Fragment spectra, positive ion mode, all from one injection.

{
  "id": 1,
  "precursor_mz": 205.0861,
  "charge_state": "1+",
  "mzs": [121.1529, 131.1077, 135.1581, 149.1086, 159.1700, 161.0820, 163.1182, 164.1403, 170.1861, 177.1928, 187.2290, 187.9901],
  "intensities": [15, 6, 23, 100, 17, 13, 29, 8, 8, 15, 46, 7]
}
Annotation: Ion formula probably C12H13O3+. A better scan would help confirm this. Much of the strong signal is not assigned to this ion. RT = 866 s

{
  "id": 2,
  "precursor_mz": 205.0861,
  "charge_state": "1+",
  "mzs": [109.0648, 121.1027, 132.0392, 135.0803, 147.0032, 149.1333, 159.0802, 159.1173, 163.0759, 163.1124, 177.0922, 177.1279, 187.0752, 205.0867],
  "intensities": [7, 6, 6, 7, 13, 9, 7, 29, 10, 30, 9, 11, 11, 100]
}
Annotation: Ion formula probably C12H13O3+. A better scan would help confirm this. RT = 891 s

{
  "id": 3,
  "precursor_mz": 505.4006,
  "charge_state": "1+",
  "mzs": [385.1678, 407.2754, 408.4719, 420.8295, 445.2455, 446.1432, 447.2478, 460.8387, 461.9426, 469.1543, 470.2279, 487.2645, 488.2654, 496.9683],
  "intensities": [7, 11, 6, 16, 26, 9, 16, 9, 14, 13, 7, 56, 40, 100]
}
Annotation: Ion formula probably C30H53N2O4+. A better scan would help confirm this. Much of the strong signal is not assigned to this ion. RT = 880 s

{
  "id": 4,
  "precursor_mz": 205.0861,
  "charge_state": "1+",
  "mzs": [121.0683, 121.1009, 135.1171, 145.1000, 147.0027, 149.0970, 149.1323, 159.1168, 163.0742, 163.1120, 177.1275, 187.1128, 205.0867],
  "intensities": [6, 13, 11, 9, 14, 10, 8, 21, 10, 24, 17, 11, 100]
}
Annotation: Ion formula probably C12H13O3+. A better scan would help confirm this. RT = 875 s

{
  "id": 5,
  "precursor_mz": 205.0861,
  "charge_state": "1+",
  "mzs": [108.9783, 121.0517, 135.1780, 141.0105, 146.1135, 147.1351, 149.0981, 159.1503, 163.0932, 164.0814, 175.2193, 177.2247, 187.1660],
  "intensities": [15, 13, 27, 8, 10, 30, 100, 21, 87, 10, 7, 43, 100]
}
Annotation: Ion formula probably C12H13O3+. A better scan would help confirm this. Much of the strong signal is not assigned to this ion. RT = 892 s

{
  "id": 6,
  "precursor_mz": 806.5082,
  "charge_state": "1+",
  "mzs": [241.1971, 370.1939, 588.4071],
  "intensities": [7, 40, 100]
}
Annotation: Likely formula C48H69N3O6 ([M+Na]+, ion C48H69N3NaO6+). Likely class: Benzene and substituted derivatives. A better scan would help confirm this. RT = 850 s.
Ranked candidates for C48H69N3O6 [M+Na]+: Irganox 3114, CC(C)(C)c1cc(Cn2c(=O)n(Cc3cc(C(C)(C)C)c(O)c(C(C)(C)C)c3)c(=O)n(Cc3cc(C(C)(C)C)c(O)c(C(C)(C)C)c3)c2=O)cc(C(C)(C)C)c1O: 0.30 | not listed: 0.70
Peak formulas, by exact mass: 370.1939 = C26H26O2+• | 588.4071 = C38H54NO4+

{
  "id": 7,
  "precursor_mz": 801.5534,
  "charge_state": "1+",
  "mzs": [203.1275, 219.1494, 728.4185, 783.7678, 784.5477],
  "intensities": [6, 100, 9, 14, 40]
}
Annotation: [M+NH4]+ of C48H69N3O6; best candidate, uncertain: Irganox 3114, CC(C)(C)c1cc(Cn2c(=O)n(Cc3cc(C(C)(C)C)c(O)c(C(C)(C)C)c3)c(=O)n(Cc3cc(C(C)(C)C)c(O)c(C(C)(C)C)c3)c2=O)cc(C(C)(C)C)c1O. A better scan would help confirm this. RT = 856 s.
Ranked candidates for C48H69N3O6 [M+NH4]+: Irganox 3114, CC(C)(C)c1cc(Cn2c(=O)n(Cc3cc(C(C)(C)C)c(O)c(C(C)(C)C)c3)c(=O)n(Cc3cc(C(C)(C)C)c(O)c(C(C)(C)C)c3)c2=O)cc(C(C)(C)C)c1O: 0.56 | not listed: 0.44
Peak formulas, by exact mass: 203.1275 = C10H19O4+ | 219.1494 = C13H19N2O+

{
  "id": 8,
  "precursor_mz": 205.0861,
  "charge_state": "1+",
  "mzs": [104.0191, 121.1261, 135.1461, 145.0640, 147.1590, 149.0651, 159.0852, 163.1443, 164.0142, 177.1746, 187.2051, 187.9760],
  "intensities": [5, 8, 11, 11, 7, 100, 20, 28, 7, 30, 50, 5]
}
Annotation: Ion formula probably C12H13O3+. Much of the strong signal is not assigned to this ion. RT = 885 s

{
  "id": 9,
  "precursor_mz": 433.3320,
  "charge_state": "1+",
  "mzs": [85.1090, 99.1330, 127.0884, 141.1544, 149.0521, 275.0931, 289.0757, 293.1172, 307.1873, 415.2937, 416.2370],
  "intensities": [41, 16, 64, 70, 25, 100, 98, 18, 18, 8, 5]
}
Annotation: Ion formula probably C27H45O4+. A better scan would help confirm this. Much of the strong signal is not assigned to this ion. RT = 888 s

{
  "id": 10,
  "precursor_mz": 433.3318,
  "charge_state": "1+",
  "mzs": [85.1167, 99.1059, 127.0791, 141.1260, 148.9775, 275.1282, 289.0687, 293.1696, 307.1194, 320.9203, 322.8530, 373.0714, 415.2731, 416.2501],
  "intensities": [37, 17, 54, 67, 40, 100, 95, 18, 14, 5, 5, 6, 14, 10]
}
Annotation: Ion formula probably C27H45O4+. A better scan would help confirm this. Much of the strong signal is not assigned to this ion. RT = 910 s

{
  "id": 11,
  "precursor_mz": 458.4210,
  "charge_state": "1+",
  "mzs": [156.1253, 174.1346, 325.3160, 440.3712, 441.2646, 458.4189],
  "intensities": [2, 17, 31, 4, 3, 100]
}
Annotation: Composition C27H56NO4+; not identified further. A better scan would help confirm this. RT = 873 s

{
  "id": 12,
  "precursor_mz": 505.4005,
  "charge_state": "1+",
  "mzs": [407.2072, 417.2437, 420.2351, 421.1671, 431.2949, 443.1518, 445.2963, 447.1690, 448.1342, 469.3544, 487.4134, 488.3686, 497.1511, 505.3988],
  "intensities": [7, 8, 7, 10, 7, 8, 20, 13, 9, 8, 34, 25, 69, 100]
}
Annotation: Ion formula probably C30H53N2O4+. RT = 895 s

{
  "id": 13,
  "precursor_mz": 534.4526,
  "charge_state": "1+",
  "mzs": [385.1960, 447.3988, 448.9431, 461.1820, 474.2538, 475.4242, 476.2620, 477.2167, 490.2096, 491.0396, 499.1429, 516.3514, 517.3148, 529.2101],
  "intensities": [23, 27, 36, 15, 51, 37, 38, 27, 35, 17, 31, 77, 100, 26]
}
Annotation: Ion formula probably C33H60NO4+. A better scan would help confirm this. Much of the strong signal is not assigned to this ion. RT = 913 s

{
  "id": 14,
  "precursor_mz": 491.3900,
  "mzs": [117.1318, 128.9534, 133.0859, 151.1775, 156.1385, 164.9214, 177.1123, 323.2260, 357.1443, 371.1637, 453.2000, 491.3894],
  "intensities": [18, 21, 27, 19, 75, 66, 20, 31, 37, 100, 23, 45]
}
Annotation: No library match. No confident formula. Small ions: 156.1385 C9H18NO+, 133.0859 C6H13O3+. Commonly read as 133.0859 (polyethylene glycol unit), though other structures fit. RT = 866 s

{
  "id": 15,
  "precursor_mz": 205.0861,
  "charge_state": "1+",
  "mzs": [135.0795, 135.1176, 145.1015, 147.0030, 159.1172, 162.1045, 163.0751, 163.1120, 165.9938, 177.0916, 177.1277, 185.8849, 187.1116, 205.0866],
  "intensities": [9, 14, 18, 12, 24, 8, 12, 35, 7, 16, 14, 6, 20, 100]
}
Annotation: Ion formula probably C12H13O3+. A better scan would help confirm this. RT = 884 s

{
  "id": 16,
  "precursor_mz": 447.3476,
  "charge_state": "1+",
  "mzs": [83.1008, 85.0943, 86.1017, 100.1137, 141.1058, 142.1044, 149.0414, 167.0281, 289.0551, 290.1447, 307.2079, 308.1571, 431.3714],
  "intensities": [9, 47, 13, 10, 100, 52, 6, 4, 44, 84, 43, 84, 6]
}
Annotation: Ion formula probably C28H47O4+. A better scan would help confirm this. Much of the strong signal is not assigned to this ion. RT = 886 s

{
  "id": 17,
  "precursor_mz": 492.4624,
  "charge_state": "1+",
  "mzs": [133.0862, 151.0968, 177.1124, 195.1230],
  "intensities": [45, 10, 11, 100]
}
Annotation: Tentatively 2-[2-[2-(2-icosoxyethoxy)ethoxy]ethoxy]ethanol, CCCCCCCCCCCCCCCCCCCCOCCOCCOCCOCCO or a related isomer (C28H58O5, [M+NH4]+). RT = 899 s.
Ranked candidates for C28H58O5 [M+NH4]+: 2-[2-[2-(2-icosoxyethoxy)ethoxy]ethoxy]ethanol, CCCCCCCCCCCCCCCCCCCCOCCOCCOCCOCCO: 0.18 | 1-[2-[2-[2-(2-decoxyethoxy)ethoxy]ethoxy]ethoxy]decane, CCCCCCCCCCOCCOCCOCCOCCOCCCCCCCCCC: 0.15 | not listed: 0.67
Peak formulas, by exact mass: 151.0968 = C6H15O4+ | 195.1230 = C8H19O5+

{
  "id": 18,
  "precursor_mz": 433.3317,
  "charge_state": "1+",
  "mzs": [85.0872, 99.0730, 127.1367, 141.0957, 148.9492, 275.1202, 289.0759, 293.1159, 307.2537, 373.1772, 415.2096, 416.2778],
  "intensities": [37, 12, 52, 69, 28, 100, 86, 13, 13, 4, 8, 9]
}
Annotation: Composition C27H45O4+; not identified further. A better scan would help confirm this. Much of the strong signal is not assigned to this ion. RT = 896 s

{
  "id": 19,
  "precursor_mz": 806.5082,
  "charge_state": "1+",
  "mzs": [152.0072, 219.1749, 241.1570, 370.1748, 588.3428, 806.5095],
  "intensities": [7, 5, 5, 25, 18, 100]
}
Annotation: Tentatively CC(C)Cc1cc(Cn2c(=O)n(Cc3cc(CC(C)C)c(O)c(C(C)(C)C)c3)c(=O)n(Cc3cc(CC(C)C)c(O)c(C(C)(C)C)c3)c2=O)cc(C(C)(C)C)c1O or a related isomer (C48H69N3O6, [M+Na]+). Likely class: Benzene and substituted derivatives. RT = 850 s.
Ranked candidates for C48H69N3O6 [M+Na]+: Irganox 3114, CC(C)(C)c1cc(Cn2c(=O)n(Cc3cc(C(C)(C)C)c(O)c(C(C)(C)C)c3)c(=O)n(Cc3cc(C(C)(C)C)c(O)c(C(C)(C)C)c3)c2=O)cc(C(C)(C)C)c1O: 0.30 | CC(C)Cc1cc(Cn2c(=O)n(Cc3cc(CC(C)C)c(O)c(C(C)(C)C)c3)c(=O)n(Cc3cc(CC(C)C)c(O)c(C(C)(C)C)c3)c2=O)cc(C(C)(C)C)c1O: 0.03 | not listed: 0.67
Peak formulas, by exact mass: 152.0072 = C3H3N3NaO3+ | 219.1749 = C15H23O+ | 241.1570 = C15H22NaO+ | 370.1748 = C18H25N3NaO4+ | 806.5095 = precursor

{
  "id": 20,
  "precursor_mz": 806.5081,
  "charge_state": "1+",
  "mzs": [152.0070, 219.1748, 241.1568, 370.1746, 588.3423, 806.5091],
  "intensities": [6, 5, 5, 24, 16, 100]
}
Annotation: Tentatively CC(C)Cc1cc(Cn2c(=O)n(Cc3cc(CC(C)C)c(O)c(C(C)(C)C)c3)c(=O)n(Cc3cc(CC(C)C)c(O)c(C(C)(C)C)c3)c2=O)cc(C(C)(C)C)c1O or a related isomer (C48H69N3O6, [M+Na]+). Likely class: Benzene and substituted derivatives. RT = 861 s.
Ranked candidates for C48H69N3O6 [M+Na]+: Irganox 3114, CC(C)(C)c1cc(Cn2c(=O)n(Cc3cc(C(C)(C)C)c(O)c(C(C)(C)C)c3)c(=O)n(Cc3cc(C(C)(C)C)c(O)c(C(C)(C)C)c3)c2=O)cc(C(C)(C)C)c1O: 0.30 | CC(C)Cc1cc(Cn2c(=O)n(Cc3cc(CC(C)C)c(O)c(C(C)(C)C)c3)c(=O)n(Cc3cc(CC(C)C)c(O)c(C(C)(C)C)c3)c2=O)cc(C(C)(C)C)c1O: 0.03 | not listed: 0.67
Peak formulas, by exact mass: 152.0070 = C3H3N3NaO3+ | 219.1748 = C15H23O+ | 241.1568 = C15H22NaO+ | 370.1746 = C18H25N3NaO4+ | 806.5091 = precursor

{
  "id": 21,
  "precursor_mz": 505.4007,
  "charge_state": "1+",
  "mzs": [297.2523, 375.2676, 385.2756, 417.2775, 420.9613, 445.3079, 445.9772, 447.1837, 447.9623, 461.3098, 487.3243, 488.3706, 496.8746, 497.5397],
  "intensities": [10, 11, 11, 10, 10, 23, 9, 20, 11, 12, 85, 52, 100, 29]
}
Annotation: Ion formula probably C30H53N2O4+. A better scan would help confirm this. RT = 887 s

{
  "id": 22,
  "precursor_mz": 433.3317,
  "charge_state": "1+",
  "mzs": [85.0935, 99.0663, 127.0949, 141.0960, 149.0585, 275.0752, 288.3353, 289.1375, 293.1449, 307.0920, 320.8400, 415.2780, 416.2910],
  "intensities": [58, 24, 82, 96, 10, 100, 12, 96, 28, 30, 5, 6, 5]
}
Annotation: Ion formula probably C27H45O4+. A better scan would help confirm this. Much of the strong signal is not assigned to this ion. RT = 859 s

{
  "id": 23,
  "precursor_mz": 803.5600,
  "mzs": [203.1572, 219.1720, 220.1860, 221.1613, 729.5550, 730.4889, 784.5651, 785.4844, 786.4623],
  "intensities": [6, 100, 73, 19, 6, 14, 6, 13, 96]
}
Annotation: Ion formula probably C48H73N4O6+. The selected precursor is its M+2 isotope peak. RT = 851 s

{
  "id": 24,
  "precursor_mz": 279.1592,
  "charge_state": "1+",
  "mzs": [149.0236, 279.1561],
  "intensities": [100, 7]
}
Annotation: Likely formula C16H22O4 ([M+H]+, ion C16H23O4+). Likely class: Benzene and substituted derivatives. RT = 857 s.
Ranked candidates for C16H22O4 [M+H]+: Diisobutyl phthalate, CC(C)COC(=O)c1ccccc1C(=O)OCC(C)C: 0.30 | Dibutyl phthalate, CCCCOC(=O)c1ccccc1C(=O)OCCCC: 0.08 | Octyl hydrogen phthalate, CCCCCCCCOC(=O)c1ccccc1C(=O)O: 0.07 | not listed: 0.55
Peak formulas, by exact mass: 149.0236 = C8H5O3+

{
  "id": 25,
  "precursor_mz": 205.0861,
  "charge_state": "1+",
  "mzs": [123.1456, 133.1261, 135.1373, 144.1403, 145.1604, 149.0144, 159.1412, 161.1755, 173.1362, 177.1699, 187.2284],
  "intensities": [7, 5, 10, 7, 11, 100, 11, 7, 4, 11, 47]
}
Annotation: Ion formula probably C12H13O3+. A better scan would help confirm this. Much of the strong signal is not assigned to this ion. RT = 876 s

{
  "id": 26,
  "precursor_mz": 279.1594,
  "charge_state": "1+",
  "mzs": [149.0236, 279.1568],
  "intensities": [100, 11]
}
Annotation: Tentatively Dibutyl phthalate, CCCCOC(=O)c1ccccc1C(=O)OCCCC or a related isomer (C16H22O4, [M+H]+). RT = 895 s.
Ranked candidates for C16H22O4 [M+H]+: Dibutyl phthalate, CCCCOC(=O)c1ccccc1C(=O)OCCCC: 0.51 | Diisobutyl phthalate, CC(C)COC(=O)c1ccccc1C(=O)OCC(C)C: 0.07 | MEHP, CCCCC(CC)COC(=O)c1ccccc1C(=O)O: 0.05 | not listed: 0.37
Peak formulas, by exact mass: 149.0236 = C8H5O3+ | 279.1568 = precursor

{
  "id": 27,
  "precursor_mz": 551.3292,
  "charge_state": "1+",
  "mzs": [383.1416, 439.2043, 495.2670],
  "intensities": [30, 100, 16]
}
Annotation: [M+H]+ of C34H47O4P; best candidate, uncertain: bis(2,4-ditert-butylphenyl) phenyl phosphate, CC(C)(C)c1ccc(OP(=O)(Oc2ccccc2)Oc2ccc(C(C)(C)C)cc2C(C)(C)C)c(C(C)(C)C)c1. RT = 908 s.
Ranked candidates for C34H47O4P [M+H]+: bis(2,4-ditert-butylphenyl) phenyl phosphate, CC(C)(C)c1ccc(OP(=O)(Oc2ccccc2)Oc2ccc(C(C)(C)C)cc2C(C)(C)C)c(C(C)(C)C)c1: 0.55 | not listed: 0.45
Peak formulas, by exact mass: 383.1416 = C22H24O4P+ | 439.2043 = C26H32O4P+ | 495.2670 = C30H40O4P+

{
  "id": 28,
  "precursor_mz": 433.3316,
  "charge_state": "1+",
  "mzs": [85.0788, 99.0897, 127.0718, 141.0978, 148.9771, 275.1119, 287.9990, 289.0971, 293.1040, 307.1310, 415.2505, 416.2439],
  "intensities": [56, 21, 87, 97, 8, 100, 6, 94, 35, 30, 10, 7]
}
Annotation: Ion formula probably C27H45O4+. A better scan would help confirm this. Much of the strong signal is not assigned to this ion. RT = 849 s

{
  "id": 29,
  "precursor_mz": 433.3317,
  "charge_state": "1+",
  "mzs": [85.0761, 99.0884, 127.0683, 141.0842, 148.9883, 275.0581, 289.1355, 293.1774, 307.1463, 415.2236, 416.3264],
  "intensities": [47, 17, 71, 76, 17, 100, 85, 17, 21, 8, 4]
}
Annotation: Ion formula probably C27H45O4+. A better scan would help confirm this. Much of the strong signal is not assigned to this ion. RT = 878 s

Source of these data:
MS platform: LTQ Velos ETD
Run type: pooled QC
Method: LC-MS/MS lipidomics, positive mode
Project: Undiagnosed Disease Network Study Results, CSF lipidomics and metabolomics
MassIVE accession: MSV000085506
